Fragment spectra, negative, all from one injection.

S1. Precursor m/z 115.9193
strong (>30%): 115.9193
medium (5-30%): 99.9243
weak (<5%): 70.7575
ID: Likely inorganic or metal-containing ion. This scan alone may not settle the call. Estimated probability 0.78. Retention time: 243 s. Collision energy 21.5.

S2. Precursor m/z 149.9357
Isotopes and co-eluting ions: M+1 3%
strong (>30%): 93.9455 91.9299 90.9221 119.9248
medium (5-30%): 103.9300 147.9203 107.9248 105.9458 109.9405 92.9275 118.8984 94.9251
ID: Likely inorganic or metal-containing ion. Estimated probability 0.80. Retention time: 257 s. Collision energy 21.5.

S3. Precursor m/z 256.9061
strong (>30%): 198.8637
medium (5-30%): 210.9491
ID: Likely inorganic or metal-containing ion. Estimated probability 0.65. Retention time: 258 s. Collision energy 21.5.

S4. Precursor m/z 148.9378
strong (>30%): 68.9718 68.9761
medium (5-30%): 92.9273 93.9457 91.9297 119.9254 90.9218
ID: Likely inorganic or metal-containing ion. Estimated probability 0.80. The spectrum may be mixed. Retention time: 254 s. Collision energy 21.5.

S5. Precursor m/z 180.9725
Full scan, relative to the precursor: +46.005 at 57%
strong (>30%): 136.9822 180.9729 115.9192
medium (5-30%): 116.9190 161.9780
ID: Likely inorganic or metal-containing ion. Estimated probability 0.80. Retention time: 255 s. Collision energy 21.5.

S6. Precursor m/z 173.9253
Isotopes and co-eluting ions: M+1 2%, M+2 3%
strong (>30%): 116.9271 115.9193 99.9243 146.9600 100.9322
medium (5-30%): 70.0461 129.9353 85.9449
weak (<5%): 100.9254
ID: Likely inorganic or metal-containing ion. Estimated probability 0.80. Retention time: 259 s. Collision energy 21.5.

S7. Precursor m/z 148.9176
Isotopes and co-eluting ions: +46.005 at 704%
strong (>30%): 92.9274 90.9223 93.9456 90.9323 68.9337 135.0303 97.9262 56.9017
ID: Likely inorganic or metal-containing ion. Estimated probability 0.65. Retention time: 245 s. Collision energy 21.5.

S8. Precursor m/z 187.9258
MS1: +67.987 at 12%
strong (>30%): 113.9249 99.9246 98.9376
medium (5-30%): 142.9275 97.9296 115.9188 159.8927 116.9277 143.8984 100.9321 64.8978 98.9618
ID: Likely inorganic or metal-containing ion. Estimated probability 0.80. Retention time: 245 s. Collision energy 21.5.

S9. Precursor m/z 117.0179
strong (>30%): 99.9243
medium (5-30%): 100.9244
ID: Likely inorganic or metal-containing ion. This scan alone may not settle the call. Estimated probability 0.78. The spectrum may be mixed. Retention time: 256 s. Collision energy 21.5.

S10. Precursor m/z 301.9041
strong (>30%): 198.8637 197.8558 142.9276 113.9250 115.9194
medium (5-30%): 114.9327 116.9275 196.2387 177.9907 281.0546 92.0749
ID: Likely inorganic or metal-containing ion. Estimated probability 0.80. Retention time: 243 s. Collision energy 21.5.

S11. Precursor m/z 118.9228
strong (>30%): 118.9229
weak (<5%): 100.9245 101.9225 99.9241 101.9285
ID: Likely inorganic or metal-containing ion. Estimated probability 0.80. Retention time: 246 s. Collision energy 21.5.

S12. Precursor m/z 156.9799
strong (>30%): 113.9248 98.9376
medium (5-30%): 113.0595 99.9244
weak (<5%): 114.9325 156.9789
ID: Likely inorganic or metal-containing ion. Estimated probability 0.80. Retention time: 257 s. Collision energy 21.5.

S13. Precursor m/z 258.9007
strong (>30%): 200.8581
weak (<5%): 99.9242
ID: Likely inorganic or metal-containing ion. This scan alone may not settle the call. Estimated probability 0.78. Retention time: 250 s. Collision energy 21.5.

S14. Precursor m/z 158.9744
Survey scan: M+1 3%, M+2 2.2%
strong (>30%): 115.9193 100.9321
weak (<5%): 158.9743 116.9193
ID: Likely inorganic or metal-containing ion. Estimated probability 0.80. Retention time: 247 s. Collision energy 21.5.

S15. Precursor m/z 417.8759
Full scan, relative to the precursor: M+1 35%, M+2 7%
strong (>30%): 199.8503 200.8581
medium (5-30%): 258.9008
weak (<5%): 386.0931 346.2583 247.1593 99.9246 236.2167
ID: Likely inorganic or metal-containing ion. Estimated probability 0.80. Retention time: 252 s. Collision energy 21.5.

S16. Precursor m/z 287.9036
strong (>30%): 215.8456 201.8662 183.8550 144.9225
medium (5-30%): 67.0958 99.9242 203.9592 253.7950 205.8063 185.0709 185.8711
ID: Likely inorganic or metal-containing ion. Estimated probability 0.80. Retention time: 255 s. Collision energy 21.5.

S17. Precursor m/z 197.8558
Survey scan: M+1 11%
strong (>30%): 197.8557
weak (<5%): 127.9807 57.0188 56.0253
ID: Likely inorganic or metal-containing ion. This scan alone may not settle the call. Estimated probability 0.78. Retention time: 252 s. Collision energy 21.5.

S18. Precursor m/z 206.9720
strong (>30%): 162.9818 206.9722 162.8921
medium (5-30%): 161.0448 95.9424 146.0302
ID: Likely inorganic or metal-containing ion. Estimated probability 0.65. Retention time: 257 s. Collision energy 21.5.

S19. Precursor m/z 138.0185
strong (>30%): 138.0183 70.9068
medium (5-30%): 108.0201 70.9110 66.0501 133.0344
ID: Likely inorganic or metal-containing ion. This scan alone may not settle the call. Estimated probability 0.78. Retention time: 245 s. Collision energy 21.5.

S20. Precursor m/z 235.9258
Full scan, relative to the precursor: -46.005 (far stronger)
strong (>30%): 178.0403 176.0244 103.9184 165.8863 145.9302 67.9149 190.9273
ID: Likely inorganic or metal-containing ion. Estimated probability 0.80. Retention time: 253 s. Collision energy 21.5.

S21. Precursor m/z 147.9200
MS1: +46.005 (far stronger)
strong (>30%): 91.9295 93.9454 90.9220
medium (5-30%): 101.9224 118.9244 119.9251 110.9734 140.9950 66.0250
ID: Likely inorganic or metal-containing ion. Estimated probability 0.80. Retention time: 244 s. Collision energy 21.5.

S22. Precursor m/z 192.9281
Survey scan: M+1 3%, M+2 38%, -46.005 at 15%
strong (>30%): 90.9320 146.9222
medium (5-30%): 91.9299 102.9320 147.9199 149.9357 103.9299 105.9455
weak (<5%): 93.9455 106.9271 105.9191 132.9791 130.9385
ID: Likely inorganic or metal-containing ion. Estimated probability 0.80. Retention time: 249 s. Collision energy 21.5.

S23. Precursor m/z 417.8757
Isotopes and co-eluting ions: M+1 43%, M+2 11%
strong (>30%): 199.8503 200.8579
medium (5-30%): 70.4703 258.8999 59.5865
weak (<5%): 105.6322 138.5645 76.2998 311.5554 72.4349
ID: Likely inorganic or metal-containing ion. Estimated probability 0.80. Retention time: 242 s. Collision energy 21.5.

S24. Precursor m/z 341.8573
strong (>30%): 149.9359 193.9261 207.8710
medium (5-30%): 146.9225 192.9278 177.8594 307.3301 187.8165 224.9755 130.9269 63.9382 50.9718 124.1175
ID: Likely inorganic or metal-containing ion. Estimated probability 0.80. Retention time: 249 s. Collision energy 21.5.

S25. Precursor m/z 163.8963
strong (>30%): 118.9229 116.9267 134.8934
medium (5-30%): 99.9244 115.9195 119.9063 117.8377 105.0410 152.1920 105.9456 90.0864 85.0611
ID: Likely inorganic or metal-containing ion. Estimated probability 0.80. Retention time: 245 s. Collision energy 21.5.

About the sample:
Source: Solanum lycopersicum
Instrument: Thermo Q Exactive Plus Orbitrap
Study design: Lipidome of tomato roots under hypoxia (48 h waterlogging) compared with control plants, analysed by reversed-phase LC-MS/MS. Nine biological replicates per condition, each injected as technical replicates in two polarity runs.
Material: roots
Method: C30 reversed phase, negative mode
Treatment: control (no waterlogging)
Extract: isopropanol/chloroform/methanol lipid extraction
Strain: Moneymaker
Project: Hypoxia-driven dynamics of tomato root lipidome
